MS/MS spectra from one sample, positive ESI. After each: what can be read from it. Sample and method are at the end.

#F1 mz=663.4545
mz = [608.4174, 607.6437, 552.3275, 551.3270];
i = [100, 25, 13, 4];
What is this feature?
Likely Tris(2,4-di-tert-butylphenyl)phosphate, CC(C)(C)c1ccc(OP(=O)(Oc2ccc(C(C)(C)C)cc2C(C)(C)C)Oc2ccc(C(C)(C)C)cc2C(C)(C)C)c(C(C)(C)C)c1 (C42H63O4P, [M+H]+). Class: Organic phosphoric acids and derivatives. This scan alone may not settle the call. Estimated probability 0.78. Retention 1264 s.
Chance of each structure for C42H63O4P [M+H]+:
  Tris(2,4-di-tert-butylphenyl)phosphate, CC(C)(C)c1ccc(OP(=O)(Oc2ccc(C(C)(C)C)cc2C(C)(C)C)Oc2ccc(C(C)(C)C)cc2C(C)(C)C)c(C(C)(C)C)c1 (0.78)
  not listed (0.22)

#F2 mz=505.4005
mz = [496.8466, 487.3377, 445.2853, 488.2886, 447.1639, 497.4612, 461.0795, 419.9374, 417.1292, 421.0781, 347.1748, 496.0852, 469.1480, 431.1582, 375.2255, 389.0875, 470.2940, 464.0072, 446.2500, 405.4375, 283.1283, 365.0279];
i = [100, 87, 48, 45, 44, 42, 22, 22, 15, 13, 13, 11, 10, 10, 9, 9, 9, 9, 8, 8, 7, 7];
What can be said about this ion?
Tentative composition C30H53N2O4+. This scan alone may not settle the call. Retention 1243 s.

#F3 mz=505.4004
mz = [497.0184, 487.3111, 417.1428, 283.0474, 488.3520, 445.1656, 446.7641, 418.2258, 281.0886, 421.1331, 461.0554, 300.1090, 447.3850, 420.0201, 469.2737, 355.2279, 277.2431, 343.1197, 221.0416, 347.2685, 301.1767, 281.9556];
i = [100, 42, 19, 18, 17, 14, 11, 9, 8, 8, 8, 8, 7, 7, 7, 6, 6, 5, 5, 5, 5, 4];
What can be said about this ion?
Tentative composition C30H53N2O4+. This scan alone may not settle the call. Retention 1278 s.

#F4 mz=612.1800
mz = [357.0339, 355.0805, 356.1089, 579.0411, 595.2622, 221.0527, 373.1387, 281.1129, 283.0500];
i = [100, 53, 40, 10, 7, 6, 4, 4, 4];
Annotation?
Reads as siloxane background ion. This scan alone may not settle the call. Estimated probability 0.93. Retention 1227 s.

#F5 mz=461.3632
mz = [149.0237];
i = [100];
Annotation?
Ion C29H49O4+, likely [M+H]+ of C29H48O4; structure open. Class: Benzene and substituted derivatives. Estimated probability 0.98. Retention 1272 s.
Annotated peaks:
  149.0237 C8H5O3+
Chance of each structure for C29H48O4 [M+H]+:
  1-O-decyl 2-O-undecyl benzene-1,2-dicarboxylate, CCCCCCCCCCCOC(=O)c1ccccc1C(=O)OCCCCCCCCCC (0.23)
  2-henicosoxycarbonylbenzoic acid, CCCCCCCCCCCCCCCCCCCCCOC(=O)c1ccccc1C(=O)O (0.11)
  not listed (0.66)

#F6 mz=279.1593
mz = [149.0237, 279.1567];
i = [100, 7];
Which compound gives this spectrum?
Ion C16H23O4+, likely [M+H]+ of C16H22O4; structure open. Class: Benzene and substituted derivatives. Estimated probability 0.77. Retention 1264 s.
Annotated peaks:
  149.0237 C8H5O3+
  279.1567 precursor
Chance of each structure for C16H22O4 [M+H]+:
  Diisobutyl phthalate, CC(C)COC(=O)c1ccccc1C(=O)OCC(C)C (0.26)
  Dibutyl phthalate, CCCCOC(=O)c1ccccc1C(=O)OCCCC (0.05)
  Octyl hydrogen phthalate, CCCCCCCCOC(=O)c1ccccc1C(=O)O (0.05)
  not listed (0.64)

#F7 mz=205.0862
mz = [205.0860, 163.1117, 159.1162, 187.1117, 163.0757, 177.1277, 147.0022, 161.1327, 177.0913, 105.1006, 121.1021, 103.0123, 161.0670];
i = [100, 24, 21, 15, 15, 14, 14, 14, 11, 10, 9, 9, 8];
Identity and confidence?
Tentative composition C12H13O3+. This scan alone may not settle the call. Retention 1243 s.

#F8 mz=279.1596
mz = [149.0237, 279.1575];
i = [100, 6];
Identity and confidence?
Ion C16H23O4+, likely [M+H]+ of C16H22O4; structure open. Class: Benzene and substituted derivatives. Estimated probability 0.77. Retention 1238 s.
Annotated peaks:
  149.0237 C8H5O3+
  279.1575 precursor
Chance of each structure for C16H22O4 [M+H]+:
  Octyl hydrogen phthalate, CCCCCCCCOC(=O)c1ccccc1C(=O)O (0.25)
  Diisobutyl phthalate, CC(C)COC(=O)c1ccccc1C(=O)OCC(C)C (0.05)
  Dibutyl phthalate, CCCCOC(=O)c1ccccc1C(=O)OCCCC (0.05)
  not listed (0.65)

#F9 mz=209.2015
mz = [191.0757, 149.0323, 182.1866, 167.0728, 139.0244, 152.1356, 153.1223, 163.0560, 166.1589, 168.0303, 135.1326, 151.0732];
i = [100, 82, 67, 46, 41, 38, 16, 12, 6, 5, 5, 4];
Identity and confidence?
Composition C13H25N2+; not identified further. This scan alone may not settle the call. Retention 1243 s.

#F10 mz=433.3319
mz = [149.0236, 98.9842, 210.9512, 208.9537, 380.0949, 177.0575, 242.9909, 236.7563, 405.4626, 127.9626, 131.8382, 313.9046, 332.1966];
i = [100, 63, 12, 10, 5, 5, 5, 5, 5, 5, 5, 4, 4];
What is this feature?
Tentative composition C27H45O4+. Estimated probability 0.58. Retention 1248 s.
Annotated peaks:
  149.0236 C8H5O3+
Chance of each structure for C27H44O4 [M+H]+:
  2-O-decyl 1-O-nonyl benzene-1,2-dicarboxylate, CCCCCCCCCCOC(=O)c1ccccc1C(=O)OCCCCCCCCC (0.16)
  not listed (0.84)

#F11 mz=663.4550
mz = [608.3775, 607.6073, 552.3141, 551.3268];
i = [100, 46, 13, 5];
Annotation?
Composition C42H64O4P+; not identified further. This scan alone may not settle the call. Much of the strong signal is not assigned to this ion. Retention 1256 s.

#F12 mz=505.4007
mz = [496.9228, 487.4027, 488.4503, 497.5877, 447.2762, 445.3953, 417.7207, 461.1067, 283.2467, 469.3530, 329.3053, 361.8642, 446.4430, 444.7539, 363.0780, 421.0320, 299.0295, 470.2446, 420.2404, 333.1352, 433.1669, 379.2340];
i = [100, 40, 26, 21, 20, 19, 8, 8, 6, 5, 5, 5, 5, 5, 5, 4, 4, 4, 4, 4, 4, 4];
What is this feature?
Tentative composition C30H53N2O4+. This scan alone may not settle the call. Retention 1226 s.

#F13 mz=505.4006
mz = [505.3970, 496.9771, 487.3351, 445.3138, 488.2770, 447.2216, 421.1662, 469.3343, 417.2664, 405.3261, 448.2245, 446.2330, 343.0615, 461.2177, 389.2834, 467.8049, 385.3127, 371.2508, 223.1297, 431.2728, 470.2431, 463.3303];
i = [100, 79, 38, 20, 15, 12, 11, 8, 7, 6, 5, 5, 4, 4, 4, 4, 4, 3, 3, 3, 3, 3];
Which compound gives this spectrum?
Tentative composition C30H53N2O4+. This scan alone may not settle the call. Much of the strong signal is not assigned to this ion. Retention 1268 s.

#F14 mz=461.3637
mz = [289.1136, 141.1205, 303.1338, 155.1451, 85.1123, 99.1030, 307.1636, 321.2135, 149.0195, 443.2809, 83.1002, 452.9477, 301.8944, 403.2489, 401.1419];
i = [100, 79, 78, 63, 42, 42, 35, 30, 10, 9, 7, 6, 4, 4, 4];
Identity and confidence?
Composition C29H49O4+; not identified further. This scan alone may not settle the call. Much of the strong signal is not assigned to this ion. Retention 1257 s.

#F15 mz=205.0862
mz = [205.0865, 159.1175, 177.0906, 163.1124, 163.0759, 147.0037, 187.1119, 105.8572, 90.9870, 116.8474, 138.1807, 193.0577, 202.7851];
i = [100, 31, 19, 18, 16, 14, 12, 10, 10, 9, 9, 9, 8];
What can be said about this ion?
Composition C12H13O3+; not identified further. This scan alone may not settle the call. Retention 1228 s.

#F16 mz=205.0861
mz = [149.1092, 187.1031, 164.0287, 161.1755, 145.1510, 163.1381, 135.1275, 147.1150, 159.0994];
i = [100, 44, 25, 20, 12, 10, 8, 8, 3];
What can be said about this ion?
Tentative composition C12H13O3+. This scan alone may not settle the call. Much of the strong signal is not assigned to this ion. Retention 1262 s.

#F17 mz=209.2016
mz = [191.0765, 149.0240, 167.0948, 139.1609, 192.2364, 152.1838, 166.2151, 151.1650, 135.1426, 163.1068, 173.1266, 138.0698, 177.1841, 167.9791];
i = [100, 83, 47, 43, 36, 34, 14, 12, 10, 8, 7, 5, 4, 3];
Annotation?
Composition C13H25N2+; not identified further. This scan alone may not settle the call. Retention 1258 s.

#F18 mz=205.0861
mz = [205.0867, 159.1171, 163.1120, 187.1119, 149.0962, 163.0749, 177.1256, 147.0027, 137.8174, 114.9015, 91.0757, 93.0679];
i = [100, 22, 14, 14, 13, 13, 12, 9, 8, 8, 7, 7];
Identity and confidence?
Tentative composition C12H13O3+. This scan alone may not settle the call. Retention 1262 s.

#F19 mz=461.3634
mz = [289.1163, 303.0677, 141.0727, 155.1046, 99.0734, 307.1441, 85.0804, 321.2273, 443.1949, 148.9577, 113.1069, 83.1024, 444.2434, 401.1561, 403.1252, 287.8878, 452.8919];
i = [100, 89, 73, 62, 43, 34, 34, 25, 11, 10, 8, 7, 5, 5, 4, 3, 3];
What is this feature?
Composition C29H49O4+; not identified further. This scan alone may not settle the call. Much of the strong signal is not assigned to this ion. Retention 1241 s.

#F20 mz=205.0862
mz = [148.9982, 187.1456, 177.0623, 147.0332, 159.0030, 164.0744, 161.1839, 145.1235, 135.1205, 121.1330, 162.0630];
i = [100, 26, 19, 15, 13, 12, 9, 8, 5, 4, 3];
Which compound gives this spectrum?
Composition C12H13O3+; not identified further. This scan alone may not settle the call. Much of the strong signal is not assigned to this ion. Retention 1244 s.

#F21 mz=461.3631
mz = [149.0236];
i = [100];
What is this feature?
Ion C29H49O4+, likely [M+H]+ of C29H48O4; structure open. Class: Benzene and substituted derivatives. Estimated probability 0.98. Retention 1232 s.
Annotated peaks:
  149.0236 C8H5O3+
Chance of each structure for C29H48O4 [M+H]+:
  1-O-decyl 2-O-undecyl benzene-1,2-dicarboxylate, CCCCCCCCCCCOC(=O)c1ccccc1C(=O)OCCCCCCCCCC (0.23)
  2-henicosoxycarbonylbenzoic acid, CCCCCCCCCCCCCCCCCCCCCOC(=O)c1ccccc1C(=O)O (0.11)
  not listed (0.66)

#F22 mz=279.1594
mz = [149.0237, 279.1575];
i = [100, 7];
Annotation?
Ion C16H23O4+, likely [M+H]+ of C16H22O4; structure open. Class: Benzene and substituted derivatives. Estimated probability 0.77. Retention 1227 s.
Annotated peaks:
  149.0237 C8H5O3+
  279.1575 precursor
Chance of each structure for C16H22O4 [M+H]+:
  Diisobutyl phthalate, CC(C)COC(=O)c1ccccc1C(=O)OCC(C)C (0.26)
  Dibutyl phthalate, CCCCOC(=O)c1ccccc1C(=O)OCCCC (0.06)
  Octyl hydrogen phthalate, CCCCCCCCOC(=O)c1ccccc1C(=O)O (0.06)
  not listed (0.62)

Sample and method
MS platform: LTQ Velos ETD
Run details: method: lipidomics LC-MS/MS positive mode; run type: blank
Title: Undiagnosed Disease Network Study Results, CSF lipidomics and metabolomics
